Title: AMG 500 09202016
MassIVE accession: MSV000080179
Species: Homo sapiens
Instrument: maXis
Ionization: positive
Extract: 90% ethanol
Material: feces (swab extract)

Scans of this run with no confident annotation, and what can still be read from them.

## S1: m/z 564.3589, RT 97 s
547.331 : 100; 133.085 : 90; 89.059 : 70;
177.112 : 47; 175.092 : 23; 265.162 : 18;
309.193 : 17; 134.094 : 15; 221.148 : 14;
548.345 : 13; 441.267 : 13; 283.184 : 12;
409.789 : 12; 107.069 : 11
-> Likely dodecaethylene glycol, OCCOCCOCCOCCOCCOCCOCCOCCOCCOCCOCCOCCO (C24H50O13, [M+NH4]+). Likely class: Organooxygen compounds.
Annotated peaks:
- 89.059 = C4H9O2+ (piece *CCOCCO)
- 107.069 = C4H11O3+ (piece *OCCOCCO)
- 133.085 = C6H13O3+ (piece *CCOCCOCCO)
- 177.112 = C8H17O4+ (piece *CCOCCOCCOCCO)
- 309.193 = C17H27NO4+•
- 547.331 = C24H51O13+ (NH3 lost)
Ranked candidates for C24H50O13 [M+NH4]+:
- 83% dodecaethylene glycol, OCCOCCOCCOCCOCCOCCOCCOCCOCCOCCOCCOCCO
- 17% other

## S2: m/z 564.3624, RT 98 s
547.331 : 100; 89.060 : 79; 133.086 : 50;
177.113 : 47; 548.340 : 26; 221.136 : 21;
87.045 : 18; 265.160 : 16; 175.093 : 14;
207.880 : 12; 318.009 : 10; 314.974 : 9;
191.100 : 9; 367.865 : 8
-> Likely dodecaethylene glycol, OCCOCCOCCOCCOCCOCCOCCOCCOCCOCCOCCOCCO (C24H50O13, [M+NH4]+). This scan alone may not settle the call.
Annotated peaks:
- 87.045 = C4H7O2+
- 89.060 = C4H9O2+ (piece *CCOCCO)
- 133.086 = C6H13O3+ (piece *CCOCCOCCO)
- 177.113 = C8H17O4+ (piece *CCOCCOCCOCCO)
- 265.160 = C19H21O+
- 547.331 = C24H51O13+ (NH3 lost)
Ranked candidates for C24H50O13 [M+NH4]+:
- 77% dodecaethylene glycol, OCCOCCOCCOCCOCCOCCOCCOCCOCCOCCOCCOCCO
- 7% COC(COCCOCCOCCOCCOCCOCCOCCOCCOCCOCCO)OC
- 4% OCCOCCOCCOCCOCCOCCCCOCCOCCOCCOCCOCCOO
- 12% other

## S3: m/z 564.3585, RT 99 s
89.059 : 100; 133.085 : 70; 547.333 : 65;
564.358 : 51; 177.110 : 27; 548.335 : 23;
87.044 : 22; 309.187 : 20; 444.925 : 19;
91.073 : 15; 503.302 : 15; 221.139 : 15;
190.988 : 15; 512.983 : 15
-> Likely dodecaethylene glycol, OCCOCCOCCOCCOCCOCCOCCOCCOCCOCCOCCOCCO (C24H50O13, [M+NH4]+). Likely class: Organooxygen compounds.
Annotated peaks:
- 87.044 = C4H7O2+
- 89.059 = C4H9O2+ (piece *CCOCCO)
- 133.085 = C6H13O3+ (piece *CCOCCOCCO)
- 221.139 = C10H21O5+ (piece *CCOCCOCCOCCOCCO)
- 547.333 = C24H51O13+ (NH3 lost)
- 564.358 = C24H54NO13+ (precursor)
Ranked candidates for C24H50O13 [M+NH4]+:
- 83% dodecaethylene glycol, OCCOCCOCCOCCOCCOCCOCCOCCOCCOCCOCCOCCO
- 8% COC(COCCOCCOCCOCCOCCOCCOCCOCCOCCOCCO)OC
- 4% OCCOCCOCCOCCOCCOCCCCOCCOCCOCCOCCOCCOO
- 5% other

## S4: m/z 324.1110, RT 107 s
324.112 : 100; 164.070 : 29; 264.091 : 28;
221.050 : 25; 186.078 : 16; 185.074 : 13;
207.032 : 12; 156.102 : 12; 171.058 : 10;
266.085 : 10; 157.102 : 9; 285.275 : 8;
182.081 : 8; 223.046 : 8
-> Neutral losses: C2H4O2 to 264.091. Small ions: 157.102 C12H13+, 156.102 C8H14NO2+. No confident formula. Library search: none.

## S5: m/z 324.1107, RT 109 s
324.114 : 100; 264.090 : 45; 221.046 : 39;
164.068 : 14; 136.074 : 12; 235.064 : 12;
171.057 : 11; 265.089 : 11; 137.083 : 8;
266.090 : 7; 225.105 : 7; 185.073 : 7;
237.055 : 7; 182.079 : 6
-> Neutral losses: C2H4O2 to 264.090. No confident formula. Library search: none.

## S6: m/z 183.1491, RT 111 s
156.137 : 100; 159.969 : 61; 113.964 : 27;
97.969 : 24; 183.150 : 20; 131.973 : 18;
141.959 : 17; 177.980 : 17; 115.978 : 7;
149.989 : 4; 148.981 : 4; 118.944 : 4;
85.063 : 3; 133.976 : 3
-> Likely formula C10H18N2O ([M+H]+, ion C10H19N2O+). Some main peaks are unassigned, so the spectrum may be mixed.

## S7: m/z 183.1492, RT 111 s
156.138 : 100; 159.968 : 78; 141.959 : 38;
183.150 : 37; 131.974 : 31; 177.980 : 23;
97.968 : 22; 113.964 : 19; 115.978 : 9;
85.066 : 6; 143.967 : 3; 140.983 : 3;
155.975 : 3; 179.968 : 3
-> Likely formula C10H18N2O ([M+H]+, ion C10H19N2O+). Some main peaks are unassigned, so the spectrum may be mixed.

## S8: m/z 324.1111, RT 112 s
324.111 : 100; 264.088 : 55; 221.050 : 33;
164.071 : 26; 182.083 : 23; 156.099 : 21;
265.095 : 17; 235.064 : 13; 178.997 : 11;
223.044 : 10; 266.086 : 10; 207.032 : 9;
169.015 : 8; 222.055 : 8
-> Tentative composition C15H19ClN3O3+.

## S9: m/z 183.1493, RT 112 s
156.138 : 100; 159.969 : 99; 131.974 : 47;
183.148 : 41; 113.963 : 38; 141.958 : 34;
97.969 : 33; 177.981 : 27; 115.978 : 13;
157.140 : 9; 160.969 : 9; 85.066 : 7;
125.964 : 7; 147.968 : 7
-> Likely formula C10H18N2O ([M+H]+, ion C10H19N2O+). Some main peaks are unassigned, so the spectrum may be mixed.

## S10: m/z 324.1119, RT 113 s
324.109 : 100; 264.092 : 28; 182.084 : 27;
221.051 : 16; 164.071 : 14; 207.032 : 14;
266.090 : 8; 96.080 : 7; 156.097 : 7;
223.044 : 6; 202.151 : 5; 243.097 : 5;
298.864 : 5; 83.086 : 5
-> Neutral losses: C2H4O2 to 264.092. Small ions: 83.086 C6H11+. No confident formula. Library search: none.

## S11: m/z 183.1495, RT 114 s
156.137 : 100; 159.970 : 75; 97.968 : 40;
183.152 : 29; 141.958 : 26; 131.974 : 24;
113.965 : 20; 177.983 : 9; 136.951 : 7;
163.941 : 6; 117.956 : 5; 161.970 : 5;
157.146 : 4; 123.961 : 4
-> Composition C10H19N2O+; not identified further. This scan alone may not settle the call. Some main peaks are unassigned, so the spectrum may be mixed.

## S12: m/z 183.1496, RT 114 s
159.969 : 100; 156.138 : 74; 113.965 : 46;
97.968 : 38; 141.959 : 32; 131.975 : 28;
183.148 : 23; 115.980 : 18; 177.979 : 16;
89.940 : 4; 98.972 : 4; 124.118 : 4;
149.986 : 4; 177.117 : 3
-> Likely formula C10H18N2O ([M+H]+, ion C10H19N2O+). Some main peaks are unassigned, so the spectrum may be mixed.

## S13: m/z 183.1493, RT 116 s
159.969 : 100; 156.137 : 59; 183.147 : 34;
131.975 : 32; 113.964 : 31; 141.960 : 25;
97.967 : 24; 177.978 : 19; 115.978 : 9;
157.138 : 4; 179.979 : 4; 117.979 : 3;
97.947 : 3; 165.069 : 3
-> Likely formula C10H18N2O ([M+H]+, ion C10H19N2O+). Some main peaks are unassigned, so the spectrum may be mixed.

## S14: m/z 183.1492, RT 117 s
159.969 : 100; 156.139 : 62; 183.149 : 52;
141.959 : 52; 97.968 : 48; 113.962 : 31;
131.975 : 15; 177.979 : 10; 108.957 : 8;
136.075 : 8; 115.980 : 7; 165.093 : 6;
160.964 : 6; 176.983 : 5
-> Likely formula C10H18N2O ([M+H]+, ion C10H19N2O+). Some main peaks are unassigned, so the spectrum may be mixed.

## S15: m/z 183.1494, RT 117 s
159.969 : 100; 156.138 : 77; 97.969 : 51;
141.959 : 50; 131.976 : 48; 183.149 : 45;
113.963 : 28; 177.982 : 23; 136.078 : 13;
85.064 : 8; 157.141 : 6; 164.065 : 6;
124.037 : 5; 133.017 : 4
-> Likely formula C10H18N2O ([M+H]+, ion C10H19N2O+). Some main peaks are unassigned, so the spectrum may be mixed.

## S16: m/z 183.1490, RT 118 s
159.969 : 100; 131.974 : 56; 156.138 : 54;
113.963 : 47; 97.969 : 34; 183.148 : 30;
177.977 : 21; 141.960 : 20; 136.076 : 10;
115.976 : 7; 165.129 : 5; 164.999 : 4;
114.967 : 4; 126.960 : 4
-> Likely formula C10H18N2O ([M+H]+, ion C10H19N2O+). Some main peaks are unassigned, so the spectrum may be mixed.

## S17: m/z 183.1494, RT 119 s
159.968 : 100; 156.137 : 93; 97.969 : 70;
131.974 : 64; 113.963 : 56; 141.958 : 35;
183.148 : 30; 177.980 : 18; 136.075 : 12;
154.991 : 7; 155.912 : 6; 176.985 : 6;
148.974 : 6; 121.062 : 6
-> Likely formula C10H18N2O ([M+H]+, ion C10H19N2O+). Some main peaks are unassigned, so the spectrum may be mixed.

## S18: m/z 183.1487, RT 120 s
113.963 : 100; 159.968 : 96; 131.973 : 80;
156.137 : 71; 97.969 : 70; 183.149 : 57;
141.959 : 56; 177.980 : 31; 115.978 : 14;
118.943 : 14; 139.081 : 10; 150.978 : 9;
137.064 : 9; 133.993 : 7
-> Composition C10H19N2O+; not identified further. This scan alone may not settle the call. Some main peaks are unassigned, so the spectrum may be mixed.

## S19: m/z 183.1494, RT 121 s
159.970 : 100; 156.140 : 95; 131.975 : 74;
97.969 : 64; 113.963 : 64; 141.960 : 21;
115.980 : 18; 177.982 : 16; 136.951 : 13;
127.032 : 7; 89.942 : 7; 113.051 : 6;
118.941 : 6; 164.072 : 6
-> Composition C10H19N2O+; not identified further. This scan alone may not settle the call. Some main peaks are unassigned, so the spectrum may be mixed.

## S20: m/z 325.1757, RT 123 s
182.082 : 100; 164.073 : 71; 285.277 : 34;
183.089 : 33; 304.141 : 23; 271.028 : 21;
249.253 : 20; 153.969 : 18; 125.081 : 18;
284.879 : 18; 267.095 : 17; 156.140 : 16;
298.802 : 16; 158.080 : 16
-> Tentative composition C16H25N2O5+. This scan alone may not settle the call.

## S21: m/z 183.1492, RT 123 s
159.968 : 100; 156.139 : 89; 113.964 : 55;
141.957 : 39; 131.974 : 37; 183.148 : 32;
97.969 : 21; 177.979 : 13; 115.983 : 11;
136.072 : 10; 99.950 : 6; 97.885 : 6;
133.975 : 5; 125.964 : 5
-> Likely formula C10H18N2O ([M+H]+, ion C10H19N2O+). Some main peaks are unassigned, so the spectrum may be mixed.

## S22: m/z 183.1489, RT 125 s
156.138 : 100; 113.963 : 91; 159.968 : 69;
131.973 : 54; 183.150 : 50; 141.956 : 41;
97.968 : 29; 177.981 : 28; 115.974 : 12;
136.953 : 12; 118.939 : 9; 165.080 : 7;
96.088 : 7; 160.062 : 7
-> Likely formula C10H18N2O ([M+H]+, ion C10H19N2O+). Some main peaks are unassigned, so the spectrum may be mixed.

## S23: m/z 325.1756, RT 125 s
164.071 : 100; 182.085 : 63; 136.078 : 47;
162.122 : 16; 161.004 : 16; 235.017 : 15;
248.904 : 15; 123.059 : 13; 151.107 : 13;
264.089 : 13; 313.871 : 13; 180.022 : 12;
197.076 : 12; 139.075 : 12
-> Tentative composition C16H25N2O5+. Some main peaks are unassigned, so the spectrum may be mixed.

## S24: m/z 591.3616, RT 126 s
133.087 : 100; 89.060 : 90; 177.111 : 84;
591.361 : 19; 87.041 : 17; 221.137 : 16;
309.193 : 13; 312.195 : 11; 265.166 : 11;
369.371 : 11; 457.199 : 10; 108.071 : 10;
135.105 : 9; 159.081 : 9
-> Tentative composition C26H55O14+. Likely class: Organooxygen compounds.
Annotated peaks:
- 89.060 = C4H9O2+
- 159.081 = C11H11O+
- 177.111 = C8H17O4+
- 221.137 = C10H21O5+
- 591.361 = C26H55O14+ (precursor)

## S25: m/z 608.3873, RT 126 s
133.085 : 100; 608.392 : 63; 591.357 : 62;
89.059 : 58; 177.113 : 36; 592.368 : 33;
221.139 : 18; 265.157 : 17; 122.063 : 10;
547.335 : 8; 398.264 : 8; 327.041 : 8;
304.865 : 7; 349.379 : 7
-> Small ions: 89.059 C4H9O2+. Possible markers: 89.059 (polyethylene glycol unit). No confident formula. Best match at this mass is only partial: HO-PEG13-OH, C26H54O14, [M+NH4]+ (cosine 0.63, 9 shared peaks). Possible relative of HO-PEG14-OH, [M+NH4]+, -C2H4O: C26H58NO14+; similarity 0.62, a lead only.

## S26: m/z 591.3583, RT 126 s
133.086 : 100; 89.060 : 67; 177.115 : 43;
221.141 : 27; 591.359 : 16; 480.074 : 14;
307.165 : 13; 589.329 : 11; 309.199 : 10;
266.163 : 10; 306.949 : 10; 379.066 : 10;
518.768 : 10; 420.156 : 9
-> Likely HO-PEG13-OH, OCCOCCOCCOCCOCCOCCOCCOCCOCCOCCOCCOCCOCCO (C26H54O14, [M+H]+). Likely class: Organooxygen compounds.
Annotated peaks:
- 89.060 = C4H9O2+ (piece *CCOCCO)
- 133.086 = C6H13O3+ (piece *CCOCCOCCO)
- 591.359 = C26H55O14+ (precursor)
Ranked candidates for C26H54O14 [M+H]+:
- 83% HO-PEG13-OH, OCCOCCOCCOCCOCCOCCOCCOCCOCCOCCOCCOCCOCCO
- 17% other

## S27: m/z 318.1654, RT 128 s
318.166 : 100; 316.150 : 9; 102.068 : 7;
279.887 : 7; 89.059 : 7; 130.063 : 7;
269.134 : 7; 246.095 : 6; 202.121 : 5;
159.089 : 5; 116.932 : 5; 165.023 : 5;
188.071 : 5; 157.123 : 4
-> Tentative composition C13H24N3O6+. This spectrum alone may not be enough to confirm it.

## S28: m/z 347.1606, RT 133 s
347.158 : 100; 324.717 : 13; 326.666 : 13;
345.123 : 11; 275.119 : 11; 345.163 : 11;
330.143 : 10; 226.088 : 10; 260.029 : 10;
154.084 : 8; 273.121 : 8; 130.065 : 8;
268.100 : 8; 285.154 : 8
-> Small ions: 130.065 C9H8N+. Possible markers: 130.065 (indole methylene). No confident formula. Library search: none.

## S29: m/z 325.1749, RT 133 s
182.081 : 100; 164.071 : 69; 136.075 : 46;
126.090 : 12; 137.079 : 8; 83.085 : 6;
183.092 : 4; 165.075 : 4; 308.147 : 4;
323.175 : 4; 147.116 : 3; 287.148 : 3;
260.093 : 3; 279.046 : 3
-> Tentative composition C16H25N2O5+. This spectrum alone may not be enough to confirm it.
Annotated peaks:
- 83.085 = C6H11+
- 136.075 = C8H10NO+
- 164.071 = C9H10NO2+
- 182.081 = C9H12NO3+
